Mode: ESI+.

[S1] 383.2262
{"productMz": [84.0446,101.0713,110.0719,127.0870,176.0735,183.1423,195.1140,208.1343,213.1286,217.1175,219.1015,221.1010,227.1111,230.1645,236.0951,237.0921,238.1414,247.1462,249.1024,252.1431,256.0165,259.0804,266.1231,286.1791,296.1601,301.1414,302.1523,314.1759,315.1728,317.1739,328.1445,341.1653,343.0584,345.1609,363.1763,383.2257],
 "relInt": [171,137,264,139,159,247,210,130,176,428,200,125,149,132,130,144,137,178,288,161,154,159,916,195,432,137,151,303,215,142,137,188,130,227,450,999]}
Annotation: Fragments with one fitting formula: 101.0713 C4H9N2O+, 84.0446 C4H6NO+. Retention time: 134 s.

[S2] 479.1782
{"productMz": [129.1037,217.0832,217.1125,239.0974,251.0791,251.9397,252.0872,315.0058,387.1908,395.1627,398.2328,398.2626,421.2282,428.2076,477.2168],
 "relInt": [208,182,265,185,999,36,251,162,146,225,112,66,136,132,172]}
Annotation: Tentative composition C20H32N4NaO4S2+. This scan alone may not settle the call. Retention time: 136 s.
Peak formulas, by exact mass: 387.1908 C17H31N4O2S2+ (loss of C3HNaO2); 252.0872 C13H18NS2+
Chance of each structure for C10H16N2O2S [2M+Na]+: Thiobutabarbital, CCC(C)C1(CC)C(=O)NC(=S)NC1=O 0.11; not listed 0.89

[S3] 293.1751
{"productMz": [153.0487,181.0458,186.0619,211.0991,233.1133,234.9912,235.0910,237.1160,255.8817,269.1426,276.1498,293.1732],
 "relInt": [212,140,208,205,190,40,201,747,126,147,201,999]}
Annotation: Tentative composition C17H25O4+. This scan alone may not settle the call. Much of the strong signal is not assigned to this ion. Retention time: 365 s.

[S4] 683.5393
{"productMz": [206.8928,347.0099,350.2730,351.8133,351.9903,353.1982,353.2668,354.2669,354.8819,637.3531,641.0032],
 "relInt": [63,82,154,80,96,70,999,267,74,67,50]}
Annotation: Tentative composition C38H76NaO8+. Retention time: 434 s.

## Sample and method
Organism: Staphylococcus aureus
Mass spectrometer: maXis
This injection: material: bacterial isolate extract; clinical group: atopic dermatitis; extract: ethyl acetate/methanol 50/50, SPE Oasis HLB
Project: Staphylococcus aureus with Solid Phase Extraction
